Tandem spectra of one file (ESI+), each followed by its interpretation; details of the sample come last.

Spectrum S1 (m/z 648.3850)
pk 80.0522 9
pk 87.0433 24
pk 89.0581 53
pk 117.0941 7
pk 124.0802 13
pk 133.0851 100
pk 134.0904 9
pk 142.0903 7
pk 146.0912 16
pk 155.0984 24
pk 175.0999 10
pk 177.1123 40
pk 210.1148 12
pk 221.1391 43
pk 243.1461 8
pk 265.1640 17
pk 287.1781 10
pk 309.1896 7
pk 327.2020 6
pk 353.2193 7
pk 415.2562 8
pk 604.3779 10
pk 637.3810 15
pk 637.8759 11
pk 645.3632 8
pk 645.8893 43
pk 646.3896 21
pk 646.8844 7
By mass alone: 146.0912 C5H12N3O2+, 87.0433 C4H7O2+. No confident formula. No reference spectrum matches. Eluted at 3.7 min.

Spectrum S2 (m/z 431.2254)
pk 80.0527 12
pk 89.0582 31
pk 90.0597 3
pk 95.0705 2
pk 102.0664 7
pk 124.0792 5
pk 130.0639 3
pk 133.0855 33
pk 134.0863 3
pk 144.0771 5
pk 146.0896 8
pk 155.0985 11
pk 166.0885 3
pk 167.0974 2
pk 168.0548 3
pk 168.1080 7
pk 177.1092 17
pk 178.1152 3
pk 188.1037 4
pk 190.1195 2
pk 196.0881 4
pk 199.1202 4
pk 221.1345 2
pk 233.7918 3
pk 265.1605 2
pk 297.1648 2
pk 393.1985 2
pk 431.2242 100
Composition C19H36NaO9+; not identified further. This ion alone may not settle the call. Eluted at 3.7 min.

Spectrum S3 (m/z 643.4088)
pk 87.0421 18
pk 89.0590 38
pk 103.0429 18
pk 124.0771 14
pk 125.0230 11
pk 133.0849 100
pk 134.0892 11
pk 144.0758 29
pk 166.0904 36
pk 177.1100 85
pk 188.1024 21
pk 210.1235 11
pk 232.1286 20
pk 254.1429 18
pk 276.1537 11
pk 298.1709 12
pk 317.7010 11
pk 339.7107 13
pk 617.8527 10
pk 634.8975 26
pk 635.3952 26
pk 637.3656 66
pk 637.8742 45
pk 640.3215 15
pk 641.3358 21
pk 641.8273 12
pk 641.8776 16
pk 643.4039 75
Tentative composition C34H59O11+. A better scan would help confirm this. Some main peaks are unassigned, so the spectrum may be mixed. Eluted at 3.6 min.

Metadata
Source: Homo sapiens
Instrument: maXis impact HD
Study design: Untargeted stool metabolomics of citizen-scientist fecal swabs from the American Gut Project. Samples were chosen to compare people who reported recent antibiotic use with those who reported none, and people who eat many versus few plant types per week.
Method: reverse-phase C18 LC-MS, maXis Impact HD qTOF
Extract: 90% ethanol-water
Material: stool (fecal swab)
Title: American Gut Phase 1 - Metabolomics
MassIVE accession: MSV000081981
